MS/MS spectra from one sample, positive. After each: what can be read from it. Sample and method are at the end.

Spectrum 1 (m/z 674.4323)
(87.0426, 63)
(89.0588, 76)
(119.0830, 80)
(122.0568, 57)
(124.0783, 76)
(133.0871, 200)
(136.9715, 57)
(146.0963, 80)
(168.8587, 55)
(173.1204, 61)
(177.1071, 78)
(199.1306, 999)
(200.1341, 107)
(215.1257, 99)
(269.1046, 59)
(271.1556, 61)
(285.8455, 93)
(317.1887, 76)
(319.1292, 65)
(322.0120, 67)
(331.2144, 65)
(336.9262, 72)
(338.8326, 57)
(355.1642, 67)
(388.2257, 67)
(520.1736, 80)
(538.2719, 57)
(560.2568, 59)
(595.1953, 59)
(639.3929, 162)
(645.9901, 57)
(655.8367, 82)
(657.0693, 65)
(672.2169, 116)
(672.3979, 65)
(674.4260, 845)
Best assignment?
Ion formula probably C31H64NO14+. This scan alone may not settle the call. Much of the strong signal is not assigned to this ion. Retention time: 259 s.

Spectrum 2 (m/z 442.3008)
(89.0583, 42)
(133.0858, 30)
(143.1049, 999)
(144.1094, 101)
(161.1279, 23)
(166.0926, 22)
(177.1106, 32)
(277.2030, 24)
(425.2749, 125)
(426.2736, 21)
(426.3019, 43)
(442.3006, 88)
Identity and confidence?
The ion is C20H44NO9+. This scan alone may not settle the call. Much of the strong signal is not assigned to this ion. Retention time: 260 s.

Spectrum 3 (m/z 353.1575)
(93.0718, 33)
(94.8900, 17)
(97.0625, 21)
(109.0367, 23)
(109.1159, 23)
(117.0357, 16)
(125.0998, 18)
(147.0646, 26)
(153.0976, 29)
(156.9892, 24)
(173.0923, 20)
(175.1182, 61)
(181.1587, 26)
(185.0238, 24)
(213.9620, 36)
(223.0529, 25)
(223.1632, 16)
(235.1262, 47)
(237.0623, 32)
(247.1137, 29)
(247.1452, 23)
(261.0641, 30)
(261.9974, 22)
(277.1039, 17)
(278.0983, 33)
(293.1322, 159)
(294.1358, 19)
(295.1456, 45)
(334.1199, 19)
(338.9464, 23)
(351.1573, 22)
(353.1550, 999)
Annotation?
Ion formula probably C16H26NaO7+. Retention time: 261 s.

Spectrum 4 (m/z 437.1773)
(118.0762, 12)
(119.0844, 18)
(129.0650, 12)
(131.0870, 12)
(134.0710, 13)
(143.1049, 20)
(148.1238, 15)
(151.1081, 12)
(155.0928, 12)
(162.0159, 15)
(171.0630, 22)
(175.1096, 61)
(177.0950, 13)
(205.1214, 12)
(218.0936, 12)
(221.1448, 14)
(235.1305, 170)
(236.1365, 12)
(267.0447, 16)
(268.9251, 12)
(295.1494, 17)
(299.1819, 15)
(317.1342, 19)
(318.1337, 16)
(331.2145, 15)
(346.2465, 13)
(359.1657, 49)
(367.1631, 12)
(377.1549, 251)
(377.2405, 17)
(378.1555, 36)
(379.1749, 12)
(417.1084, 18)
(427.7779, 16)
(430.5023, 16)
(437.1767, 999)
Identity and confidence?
Ion formula probably C20H30NaO9+. Confidence 0.81. Retention time: 263 s.
Fragment ions: 119.0844: C9H11+; 151.1081: C8H16NaO+; 171.0630: C6H12NaO4+; 175.1096: C10H16NaO+; 205.1214: C13H17O2+; 235.1305: C12H20NaO3+; 295.1494: C14H24NaO5+ (loss of C6H6O4); 317.1342: C16H22NaO5+ (loss of C4H8O4); 377.1549: C18H26NaO7+ (loss of C2H4O2); 379.1749: C20H27O7+ (loss of H3NaO2); 437.1767: precursor

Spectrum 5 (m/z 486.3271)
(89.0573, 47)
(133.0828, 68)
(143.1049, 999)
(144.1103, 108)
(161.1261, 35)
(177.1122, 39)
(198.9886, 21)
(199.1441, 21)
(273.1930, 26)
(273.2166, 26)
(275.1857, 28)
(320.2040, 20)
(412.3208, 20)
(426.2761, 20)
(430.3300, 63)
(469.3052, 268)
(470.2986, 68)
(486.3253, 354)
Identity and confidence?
Ion formula probably C22H48NO10+. This ion alone may not settle the call. Much of the strong signal is not assigned to this ion. Retention time: 263 s.

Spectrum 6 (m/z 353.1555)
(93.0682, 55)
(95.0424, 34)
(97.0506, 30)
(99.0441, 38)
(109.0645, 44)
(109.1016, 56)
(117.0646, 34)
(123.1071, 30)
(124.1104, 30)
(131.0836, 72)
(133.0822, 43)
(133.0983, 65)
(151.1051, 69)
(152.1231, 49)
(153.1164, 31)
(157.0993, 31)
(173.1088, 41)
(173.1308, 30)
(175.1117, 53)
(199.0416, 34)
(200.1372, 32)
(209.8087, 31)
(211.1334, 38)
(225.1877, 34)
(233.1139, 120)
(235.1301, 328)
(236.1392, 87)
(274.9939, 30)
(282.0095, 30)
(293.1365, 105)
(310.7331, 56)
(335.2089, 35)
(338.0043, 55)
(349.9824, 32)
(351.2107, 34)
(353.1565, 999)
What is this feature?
Ion formula probably C16H26NaO7+. This scan alone may not settle the call. Confidence 0.79. Retention time: 263 s.
Fragment ions: 99.0441: C5H7O2+; 109.0645: C7H9O+; 109.1016: C8H13+; 175.1117: C12H15O+ (loss of C4H11NaO6); 211.1334: C12H19O3+ (loss of C4H7NaO4); 233.1139: C12H18NaO3+ (loss of C4H8O4); 235.1301: C12H20NaO3+ (loss of C4H6O4); 293.1365: C14H22NaO5+ (loss of C2H4O2); 353.1565: precursor

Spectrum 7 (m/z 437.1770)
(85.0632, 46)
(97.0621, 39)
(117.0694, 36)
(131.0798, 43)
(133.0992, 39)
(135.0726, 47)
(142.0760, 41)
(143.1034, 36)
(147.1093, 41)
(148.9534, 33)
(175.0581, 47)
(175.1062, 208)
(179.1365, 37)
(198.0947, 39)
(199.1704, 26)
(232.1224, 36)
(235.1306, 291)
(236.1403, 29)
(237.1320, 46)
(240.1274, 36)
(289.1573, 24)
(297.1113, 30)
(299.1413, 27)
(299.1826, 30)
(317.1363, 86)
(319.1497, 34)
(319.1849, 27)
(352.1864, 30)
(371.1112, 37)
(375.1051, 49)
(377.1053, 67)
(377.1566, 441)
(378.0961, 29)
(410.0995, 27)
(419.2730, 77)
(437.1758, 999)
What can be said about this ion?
Ion formula probably C20H30NaO9+. Confidence 0.57. Retention time: 264 s.
Fragment ions: 97.0621: C4H10NaO+; 117.0694: C9H9+; 175.0581: C5H12NaO5+; 235.1306: C12H20NaO3+; 237.1320: C10H21O6+; 297.1113: C18H17O4+ (loss of C2H13NaO5); 319.1497: C16H24NaO5+ (loss of C4H6O4); 377.1566: C18H26NaO7+ (loss of C2H4O2); 437.1758: precursor

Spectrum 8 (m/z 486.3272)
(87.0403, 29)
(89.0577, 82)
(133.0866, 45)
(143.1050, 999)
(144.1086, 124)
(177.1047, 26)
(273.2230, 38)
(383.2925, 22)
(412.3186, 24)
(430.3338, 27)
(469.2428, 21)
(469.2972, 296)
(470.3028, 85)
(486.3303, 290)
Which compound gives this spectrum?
Ion formula probably C22H48NO10+. This ion alone may not settle the call. Much of the strong signal is not assigned to this ion. Retention time: 264 s.

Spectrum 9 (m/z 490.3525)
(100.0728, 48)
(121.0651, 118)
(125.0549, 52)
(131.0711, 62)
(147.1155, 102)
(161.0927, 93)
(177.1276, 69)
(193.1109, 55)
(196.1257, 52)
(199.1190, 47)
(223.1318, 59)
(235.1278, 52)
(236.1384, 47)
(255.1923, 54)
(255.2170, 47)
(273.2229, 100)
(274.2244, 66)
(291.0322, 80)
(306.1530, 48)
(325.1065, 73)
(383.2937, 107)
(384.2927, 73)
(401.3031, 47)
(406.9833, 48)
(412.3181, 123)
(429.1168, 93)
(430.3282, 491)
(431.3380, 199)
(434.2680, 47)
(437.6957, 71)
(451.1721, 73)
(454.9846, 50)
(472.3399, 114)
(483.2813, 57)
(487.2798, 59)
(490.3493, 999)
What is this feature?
Ion formula probably C29H48NO5+. Retention time: 266 s.

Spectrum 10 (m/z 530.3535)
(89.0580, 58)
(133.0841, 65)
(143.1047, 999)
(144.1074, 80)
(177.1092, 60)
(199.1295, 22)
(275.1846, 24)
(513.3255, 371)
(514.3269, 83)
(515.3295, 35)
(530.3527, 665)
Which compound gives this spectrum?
The ion is C24H52NO11+. This scan alone may not settle the call. Retention time: 266 s.

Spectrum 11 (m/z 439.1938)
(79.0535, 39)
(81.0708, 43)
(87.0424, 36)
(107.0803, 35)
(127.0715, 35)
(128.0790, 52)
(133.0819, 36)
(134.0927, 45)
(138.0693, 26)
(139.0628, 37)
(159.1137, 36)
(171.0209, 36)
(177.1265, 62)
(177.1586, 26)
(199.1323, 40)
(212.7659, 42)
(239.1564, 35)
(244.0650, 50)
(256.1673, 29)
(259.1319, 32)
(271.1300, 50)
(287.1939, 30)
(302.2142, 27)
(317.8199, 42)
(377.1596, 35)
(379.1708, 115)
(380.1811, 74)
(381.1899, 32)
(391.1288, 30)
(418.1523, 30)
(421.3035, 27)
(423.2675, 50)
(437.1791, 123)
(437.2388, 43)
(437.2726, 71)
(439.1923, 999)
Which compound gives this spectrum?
Ion formula probably C20H32NaO9+. Retention time: 266 s.

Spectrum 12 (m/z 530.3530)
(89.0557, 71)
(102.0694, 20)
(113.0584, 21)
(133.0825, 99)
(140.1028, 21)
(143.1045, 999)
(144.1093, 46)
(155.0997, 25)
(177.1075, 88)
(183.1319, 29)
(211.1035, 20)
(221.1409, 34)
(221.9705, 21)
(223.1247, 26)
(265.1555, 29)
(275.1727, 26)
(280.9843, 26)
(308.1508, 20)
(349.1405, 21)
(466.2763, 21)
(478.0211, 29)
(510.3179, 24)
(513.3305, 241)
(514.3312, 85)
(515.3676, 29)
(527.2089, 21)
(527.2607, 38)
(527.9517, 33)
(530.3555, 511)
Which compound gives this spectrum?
The ion is C24H52NO11+. This scan alone may not settle the call. Much of the strong signal is not assigned to this ion. Retention time: 267 s.

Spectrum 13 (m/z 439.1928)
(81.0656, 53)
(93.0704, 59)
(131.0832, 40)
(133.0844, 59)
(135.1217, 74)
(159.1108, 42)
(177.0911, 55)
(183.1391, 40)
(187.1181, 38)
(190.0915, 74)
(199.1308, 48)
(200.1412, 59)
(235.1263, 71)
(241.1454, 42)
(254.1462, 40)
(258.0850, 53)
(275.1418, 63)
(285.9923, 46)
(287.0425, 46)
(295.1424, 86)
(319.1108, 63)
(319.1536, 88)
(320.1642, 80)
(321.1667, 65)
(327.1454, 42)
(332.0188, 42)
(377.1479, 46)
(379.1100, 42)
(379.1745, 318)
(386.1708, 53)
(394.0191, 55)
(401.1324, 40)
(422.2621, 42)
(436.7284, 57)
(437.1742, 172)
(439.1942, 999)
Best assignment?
Ion formula probably C20H32NaO9+. This scan alone may not settle the call. Retention time: 267 s.

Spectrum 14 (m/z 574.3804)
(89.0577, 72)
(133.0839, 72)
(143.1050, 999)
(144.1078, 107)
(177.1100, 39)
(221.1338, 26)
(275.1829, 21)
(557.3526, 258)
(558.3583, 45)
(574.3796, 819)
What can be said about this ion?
The ion is C26H56NO12+. This scan alone may not settle the call. Much of the strong signal is not assigned to this ion. Retention time: 268 s.

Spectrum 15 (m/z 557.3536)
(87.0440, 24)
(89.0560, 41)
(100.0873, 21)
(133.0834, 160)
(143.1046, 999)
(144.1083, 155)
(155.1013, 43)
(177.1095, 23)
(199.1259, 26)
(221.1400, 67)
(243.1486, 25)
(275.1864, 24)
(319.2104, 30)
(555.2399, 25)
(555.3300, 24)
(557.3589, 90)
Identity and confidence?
The ion is C26H53O12+. This scan alone may not settle the call. Much of the strong signal is not assigned to this ion. Retention time: 268 s.

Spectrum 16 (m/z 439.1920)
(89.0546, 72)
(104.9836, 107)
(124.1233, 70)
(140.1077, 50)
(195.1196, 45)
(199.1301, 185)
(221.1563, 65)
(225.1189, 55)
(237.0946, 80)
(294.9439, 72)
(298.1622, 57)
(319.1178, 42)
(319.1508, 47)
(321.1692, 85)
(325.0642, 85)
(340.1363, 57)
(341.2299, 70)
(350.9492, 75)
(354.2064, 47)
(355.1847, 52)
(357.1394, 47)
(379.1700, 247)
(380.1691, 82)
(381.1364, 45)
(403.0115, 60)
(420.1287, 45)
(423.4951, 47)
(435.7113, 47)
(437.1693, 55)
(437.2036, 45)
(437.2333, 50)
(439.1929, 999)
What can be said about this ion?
Ion formula probably C20H32NaO9+. This scan alone may not settle the call. Retention time: 268 s.

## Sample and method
Sample origin: Homo sapiens
Instrument: maXis impact HD
Method: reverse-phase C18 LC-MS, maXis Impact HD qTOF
Extract: 90% ethanol-water
Material: stool (fecal swab)
Study: American Gut Phase 1 - Metabolomics
